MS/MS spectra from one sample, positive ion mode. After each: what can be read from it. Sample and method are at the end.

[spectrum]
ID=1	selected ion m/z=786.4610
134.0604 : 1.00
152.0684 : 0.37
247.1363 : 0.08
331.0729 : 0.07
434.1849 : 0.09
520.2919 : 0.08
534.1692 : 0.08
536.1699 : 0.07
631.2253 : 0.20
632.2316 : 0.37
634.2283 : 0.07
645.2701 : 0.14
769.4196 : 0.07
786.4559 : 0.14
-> No annotation. Observed at 4.5 min.

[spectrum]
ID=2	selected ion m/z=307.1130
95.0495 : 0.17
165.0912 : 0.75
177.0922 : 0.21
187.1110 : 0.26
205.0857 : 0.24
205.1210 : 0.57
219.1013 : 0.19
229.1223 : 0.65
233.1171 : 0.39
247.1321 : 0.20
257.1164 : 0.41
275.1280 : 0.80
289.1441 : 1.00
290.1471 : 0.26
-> Small ions: 95.0495 C6H7O+. Observed at 4.5 min.

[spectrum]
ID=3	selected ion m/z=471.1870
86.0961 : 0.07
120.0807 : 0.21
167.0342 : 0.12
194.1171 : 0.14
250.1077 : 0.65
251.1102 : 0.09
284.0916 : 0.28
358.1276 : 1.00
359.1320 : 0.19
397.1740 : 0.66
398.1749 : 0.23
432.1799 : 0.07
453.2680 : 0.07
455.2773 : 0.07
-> Small ions: 120.0807 C8H10N+, 86.0961 C5H12N+. Observed at 4.5 min.

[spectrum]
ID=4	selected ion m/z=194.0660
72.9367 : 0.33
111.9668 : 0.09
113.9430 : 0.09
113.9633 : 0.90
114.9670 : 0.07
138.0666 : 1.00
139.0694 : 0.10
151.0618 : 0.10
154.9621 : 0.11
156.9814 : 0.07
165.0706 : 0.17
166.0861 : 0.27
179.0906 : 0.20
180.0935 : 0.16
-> Small ions: 151.0618 C6H7N4O+, 138.0666 C6H8N3O+. Observed at 4.6 min.

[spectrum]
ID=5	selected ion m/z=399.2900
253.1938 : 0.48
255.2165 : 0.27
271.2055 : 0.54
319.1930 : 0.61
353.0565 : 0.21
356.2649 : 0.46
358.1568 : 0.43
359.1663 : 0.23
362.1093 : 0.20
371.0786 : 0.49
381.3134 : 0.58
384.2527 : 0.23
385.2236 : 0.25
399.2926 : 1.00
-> Ion formula probably C26H39O3+. Observed at 4.6 min.

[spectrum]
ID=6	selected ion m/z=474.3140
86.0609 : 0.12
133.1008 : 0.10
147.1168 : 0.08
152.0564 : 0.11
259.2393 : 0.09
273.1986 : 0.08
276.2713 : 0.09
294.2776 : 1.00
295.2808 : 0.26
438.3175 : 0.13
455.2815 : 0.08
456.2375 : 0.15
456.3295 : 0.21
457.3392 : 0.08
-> Small ions: 147.1168 C11H15+, 133.1008 C10H13+, 86.0609 C4H8NO+. Observed at 4.6 min.

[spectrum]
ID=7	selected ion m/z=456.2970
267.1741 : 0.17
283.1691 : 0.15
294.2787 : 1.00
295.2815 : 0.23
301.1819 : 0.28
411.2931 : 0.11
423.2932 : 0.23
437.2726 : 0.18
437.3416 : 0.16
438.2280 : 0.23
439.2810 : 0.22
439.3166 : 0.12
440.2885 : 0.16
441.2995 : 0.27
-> Ion formula probably C24H42NO7+. Observed at 4.6 min.

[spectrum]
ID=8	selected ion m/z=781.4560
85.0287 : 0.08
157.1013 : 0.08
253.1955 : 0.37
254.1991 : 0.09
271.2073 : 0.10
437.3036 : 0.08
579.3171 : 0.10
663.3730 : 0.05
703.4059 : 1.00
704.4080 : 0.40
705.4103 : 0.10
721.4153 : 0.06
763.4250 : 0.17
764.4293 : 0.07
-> Small ions: 157.1013 C12H13+, 85.0287 C4H5O2+. Observed at 4.6 min.

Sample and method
Sample origin: Lecanicillium psalliotae
Mass spectrometer: Xevo TQ MS
Study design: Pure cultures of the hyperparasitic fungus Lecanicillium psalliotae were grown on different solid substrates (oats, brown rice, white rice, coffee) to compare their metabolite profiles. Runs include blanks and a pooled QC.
Sample metadata: medium: oats; strain: H35
Data set: L psaliote H35 pure compared on three substrates
